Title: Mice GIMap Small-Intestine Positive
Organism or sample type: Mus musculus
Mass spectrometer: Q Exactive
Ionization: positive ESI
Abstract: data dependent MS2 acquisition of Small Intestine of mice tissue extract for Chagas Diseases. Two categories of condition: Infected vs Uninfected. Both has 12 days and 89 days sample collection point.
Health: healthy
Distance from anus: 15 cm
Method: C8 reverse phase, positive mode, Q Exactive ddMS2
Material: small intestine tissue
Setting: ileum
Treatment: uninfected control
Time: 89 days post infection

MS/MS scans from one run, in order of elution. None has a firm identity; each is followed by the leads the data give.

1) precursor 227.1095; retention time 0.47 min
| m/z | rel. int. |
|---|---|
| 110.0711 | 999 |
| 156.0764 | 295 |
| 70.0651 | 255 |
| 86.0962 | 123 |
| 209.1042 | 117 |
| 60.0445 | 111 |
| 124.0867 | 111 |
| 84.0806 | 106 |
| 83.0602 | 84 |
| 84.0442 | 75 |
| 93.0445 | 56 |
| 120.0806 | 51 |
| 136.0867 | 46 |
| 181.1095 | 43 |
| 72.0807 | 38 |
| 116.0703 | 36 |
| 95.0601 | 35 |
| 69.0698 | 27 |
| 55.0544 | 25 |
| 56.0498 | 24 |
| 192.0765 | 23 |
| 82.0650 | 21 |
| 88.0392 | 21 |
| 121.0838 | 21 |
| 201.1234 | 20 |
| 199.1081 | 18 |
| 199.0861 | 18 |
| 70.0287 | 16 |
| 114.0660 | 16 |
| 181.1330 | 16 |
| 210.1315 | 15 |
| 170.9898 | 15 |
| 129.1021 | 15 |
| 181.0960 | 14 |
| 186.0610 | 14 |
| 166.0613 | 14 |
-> Fragments with one fitting formula: 84.0442 C4H6NO+, 83.0602 C4H7N2+, 70.0651 C4H8N+. Often a marker: 70.0651 (proline immonium); isomers are possible.

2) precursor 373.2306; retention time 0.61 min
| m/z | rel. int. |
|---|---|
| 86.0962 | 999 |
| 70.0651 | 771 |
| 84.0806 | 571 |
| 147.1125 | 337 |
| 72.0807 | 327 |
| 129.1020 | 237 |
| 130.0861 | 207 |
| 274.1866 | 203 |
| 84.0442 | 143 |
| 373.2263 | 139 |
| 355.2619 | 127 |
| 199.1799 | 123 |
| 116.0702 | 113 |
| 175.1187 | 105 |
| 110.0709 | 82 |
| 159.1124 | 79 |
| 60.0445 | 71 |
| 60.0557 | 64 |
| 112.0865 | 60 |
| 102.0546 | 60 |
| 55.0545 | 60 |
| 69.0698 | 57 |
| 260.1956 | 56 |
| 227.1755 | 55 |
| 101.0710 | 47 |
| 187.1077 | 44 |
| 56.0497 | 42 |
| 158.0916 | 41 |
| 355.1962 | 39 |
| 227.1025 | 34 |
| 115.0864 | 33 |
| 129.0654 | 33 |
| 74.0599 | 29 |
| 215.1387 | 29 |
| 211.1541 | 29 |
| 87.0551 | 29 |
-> Fragments with one fitting formula: 147.1125 C6H15N2O2+, 86.0962 C5H12N+, 84.0806 C5H10N+, 72.0807 C4H10N+, 70.0651 C4H8N+. Often a marker: 86.0962 (leucine or isoleucine immonium), 84.0806 (lysine or pipecolate immonium), 70.0651 (proline immonium); isomers are possible.

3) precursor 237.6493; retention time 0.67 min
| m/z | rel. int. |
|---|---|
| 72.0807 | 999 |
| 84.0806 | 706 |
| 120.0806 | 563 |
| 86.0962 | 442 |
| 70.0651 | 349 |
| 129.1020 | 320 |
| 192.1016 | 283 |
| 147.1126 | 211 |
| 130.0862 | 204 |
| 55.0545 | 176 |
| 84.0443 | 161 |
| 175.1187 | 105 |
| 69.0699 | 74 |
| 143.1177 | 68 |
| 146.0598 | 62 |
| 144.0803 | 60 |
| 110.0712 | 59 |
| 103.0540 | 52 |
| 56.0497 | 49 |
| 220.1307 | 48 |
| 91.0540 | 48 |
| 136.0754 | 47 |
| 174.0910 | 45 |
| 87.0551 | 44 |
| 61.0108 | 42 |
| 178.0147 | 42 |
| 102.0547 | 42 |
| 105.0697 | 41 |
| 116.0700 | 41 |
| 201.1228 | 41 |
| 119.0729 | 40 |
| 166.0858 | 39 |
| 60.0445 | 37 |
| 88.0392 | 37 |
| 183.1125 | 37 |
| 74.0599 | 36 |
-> No annotation.

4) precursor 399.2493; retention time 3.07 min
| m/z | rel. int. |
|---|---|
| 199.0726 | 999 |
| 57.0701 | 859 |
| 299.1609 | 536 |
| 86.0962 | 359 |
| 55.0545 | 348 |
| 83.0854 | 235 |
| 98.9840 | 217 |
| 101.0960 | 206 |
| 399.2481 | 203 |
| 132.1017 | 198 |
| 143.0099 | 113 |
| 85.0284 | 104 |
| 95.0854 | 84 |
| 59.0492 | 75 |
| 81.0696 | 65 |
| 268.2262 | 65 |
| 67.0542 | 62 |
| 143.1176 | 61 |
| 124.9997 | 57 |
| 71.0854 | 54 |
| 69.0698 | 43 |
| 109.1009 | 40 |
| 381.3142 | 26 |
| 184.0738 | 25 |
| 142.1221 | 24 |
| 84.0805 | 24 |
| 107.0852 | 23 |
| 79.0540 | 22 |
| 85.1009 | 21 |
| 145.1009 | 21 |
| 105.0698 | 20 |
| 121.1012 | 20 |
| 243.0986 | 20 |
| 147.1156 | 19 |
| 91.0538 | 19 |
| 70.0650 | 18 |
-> Fragments with one fitting formula: 101.0960 C6H13O+, 86.0962 C5H12N+, 83.0854 C6H11+, 57.0701 C4H9+, 55.0545 C4H7+.

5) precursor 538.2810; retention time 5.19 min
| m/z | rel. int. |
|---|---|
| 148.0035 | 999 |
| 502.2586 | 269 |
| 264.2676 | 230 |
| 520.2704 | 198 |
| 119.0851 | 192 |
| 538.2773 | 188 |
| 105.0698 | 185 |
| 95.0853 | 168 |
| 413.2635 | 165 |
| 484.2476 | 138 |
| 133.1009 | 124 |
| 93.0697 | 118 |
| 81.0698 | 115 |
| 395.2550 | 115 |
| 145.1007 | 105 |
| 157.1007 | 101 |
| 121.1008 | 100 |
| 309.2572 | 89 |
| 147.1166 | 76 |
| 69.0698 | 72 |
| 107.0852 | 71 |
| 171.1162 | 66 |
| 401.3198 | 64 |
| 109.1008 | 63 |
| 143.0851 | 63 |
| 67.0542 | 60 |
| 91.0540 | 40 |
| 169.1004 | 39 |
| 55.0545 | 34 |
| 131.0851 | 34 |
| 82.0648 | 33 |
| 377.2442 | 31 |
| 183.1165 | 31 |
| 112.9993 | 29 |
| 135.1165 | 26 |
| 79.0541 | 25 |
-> Precursor loses H2O to 520.2704. Best ion formula, uncertain: C26H45NNaO7S+. Likely class: Steroids and steroid derivatives. Estimated probability 0.79.
